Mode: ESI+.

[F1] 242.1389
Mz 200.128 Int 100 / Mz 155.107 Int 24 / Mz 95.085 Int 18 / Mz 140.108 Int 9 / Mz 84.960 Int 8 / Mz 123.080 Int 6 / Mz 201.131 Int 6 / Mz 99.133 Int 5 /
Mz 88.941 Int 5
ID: Best ion formula, uncertain: C12H20NO4+. Likely class: Carboxylic acids and derivatives. tR 210 s.
Fragment ions: 200.128: C10H18NO3+; 155.107: C9H15O2+; 140.108: C8H14NO+; 123.080: C8H11O+; 95.085: C7H11+

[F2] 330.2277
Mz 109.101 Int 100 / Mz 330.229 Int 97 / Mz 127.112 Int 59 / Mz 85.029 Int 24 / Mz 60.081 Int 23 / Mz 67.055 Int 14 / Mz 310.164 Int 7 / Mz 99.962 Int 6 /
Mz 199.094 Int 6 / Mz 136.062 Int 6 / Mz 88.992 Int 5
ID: C17H32NO5+; most likely C17H31NO5 as [M+H]+. No structure assigned. tR 210 s.
Fragment ions: 330.229: C17H32NO5+ (precursor); 127.112: C8H15O+; 109.101: C8H13+; 85.029: C4H5O2+; 67.055: C5H7+; 60.081: C3H10N+

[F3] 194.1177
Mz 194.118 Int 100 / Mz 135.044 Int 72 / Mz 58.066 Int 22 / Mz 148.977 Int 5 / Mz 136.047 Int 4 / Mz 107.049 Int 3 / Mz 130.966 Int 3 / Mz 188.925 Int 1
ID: Tentatively (4-carboxyphenyl)methyl-trimethylazanium, C[N+](C)(C)Cc1ccc(C(=O)O)cc1 (C11H16NO2, [M]+). tR 212 s.
Fragment ions: 194.118: C11H16NO2+ (precursor); 135.044: C8H7O2+; 107.049: C7H7O+; 58.066: C3H8N+
Candidates for C11H16NO2 [M]+, with the chance of each: 0.57 (4-carboxyphenyl)methyl-trimethylazanium, C[N+](C)(C)Cc1ccc(C(=O)O)cc1; 0.06 (3-carboxyphenyl)methyl-trimethylazanium, C[N+](C)(C)Cc1cccc(C(=O)O)c1; 0.37 none of these

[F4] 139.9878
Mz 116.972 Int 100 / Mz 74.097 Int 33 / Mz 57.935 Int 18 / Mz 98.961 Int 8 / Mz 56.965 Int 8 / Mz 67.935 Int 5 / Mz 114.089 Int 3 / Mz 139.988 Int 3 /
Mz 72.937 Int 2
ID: Likely inorganic or metal-containing ion. tR 212 s.

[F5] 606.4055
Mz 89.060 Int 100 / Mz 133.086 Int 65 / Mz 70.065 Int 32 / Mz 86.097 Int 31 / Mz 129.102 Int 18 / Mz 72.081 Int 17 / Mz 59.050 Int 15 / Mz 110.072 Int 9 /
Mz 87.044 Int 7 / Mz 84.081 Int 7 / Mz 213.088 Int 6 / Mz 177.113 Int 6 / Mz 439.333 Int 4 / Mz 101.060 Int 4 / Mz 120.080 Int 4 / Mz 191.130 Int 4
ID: Best ion formula, uncertain: C27H60NO13+. tR 212 s.
Fragment ions: 133.086: C6H13O3+; 101.060: C5H9O2+; 89.060: C4H9O2+; 87.044: C4H7O2+; 59.050: C3H7O+

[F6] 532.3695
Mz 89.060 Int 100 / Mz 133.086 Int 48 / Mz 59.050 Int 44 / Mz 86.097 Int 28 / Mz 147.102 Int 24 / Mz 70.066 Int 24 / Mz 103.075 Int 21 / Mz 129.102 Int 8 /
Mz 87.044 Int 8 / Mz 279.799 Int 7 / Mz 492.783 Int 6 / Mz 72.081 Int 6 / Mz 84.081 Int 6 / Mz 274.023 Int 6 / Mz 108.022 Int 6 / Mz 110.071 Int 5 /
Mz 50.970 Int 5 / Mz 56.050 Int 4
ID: Best ion formula, uncertain: C24H54NO11+. Likely class: Organooxygen compounds. This scan alone may not settle the call. tR 213 s.
Fragment ions: 147.102: C7H15O3+; 133.086: C6H13O3+; 103.075: C5H11O2+; 89.060: C4H9O2+; 87.044: C4H7O2+; 59.050: C3H7O+

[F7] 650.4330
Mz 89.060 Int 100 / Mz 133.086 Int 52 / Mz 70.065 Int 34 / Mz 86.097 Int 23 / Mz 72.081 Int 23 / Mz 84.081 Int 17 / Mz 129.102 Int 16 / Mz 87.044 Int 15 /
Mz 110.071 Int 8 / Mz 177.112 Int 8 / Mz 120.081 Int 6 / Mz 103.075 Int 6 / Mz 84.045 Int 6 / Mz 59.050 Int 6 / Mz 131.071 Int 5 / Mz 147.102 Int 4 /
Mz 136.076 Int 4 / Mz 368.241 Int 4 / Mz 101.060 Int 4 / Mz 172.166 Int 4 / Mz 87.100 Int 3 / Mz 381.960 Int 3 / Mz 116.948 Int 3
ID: The ion is C29H64NO14+. Likely class: Organooxygen compounds. This scan alone may not settle the call. tR 214 s.
Fragment ions: 177.112: C8H17O4+; 147.102: C7H15O3+; 133.086: C6H13O3+; 131.071: C6H11O3+; 103.075: C5H11O2+; 89.060: C4H9O2+; 87.044: C4H7O2+; 59.050: C3H7O+

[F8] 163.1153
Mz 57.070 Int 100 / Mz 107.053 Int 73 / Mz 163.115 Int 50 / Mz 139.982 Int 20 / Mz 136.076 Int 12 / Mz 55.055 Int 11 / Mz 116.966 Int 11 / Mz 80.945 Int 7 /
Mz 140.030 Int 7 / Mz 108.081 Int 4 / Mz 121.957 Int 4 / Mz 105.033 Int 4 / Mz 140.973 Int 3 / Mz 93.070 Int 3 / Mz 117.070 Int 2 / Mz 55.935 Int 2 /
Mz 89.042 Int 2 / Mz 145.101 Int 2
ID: Neutral losses: C4H8 to 107.053. By mass alone: 57.070 C4H9+. Candidate ion formulas, none certain: C8H19OS+ (score 0.47, explains 40%). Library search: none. tR 218 s.

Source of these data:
Source: Mus musculus
Mass spectrometer: Q Exactive
Preparation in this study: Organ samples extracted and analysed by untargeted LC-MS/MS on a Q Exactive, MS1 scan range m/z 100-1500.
Sex: female
Material: lung
Title: ABX 3D Mouse Plates 22-28
Tags: 3DMouse
Accession: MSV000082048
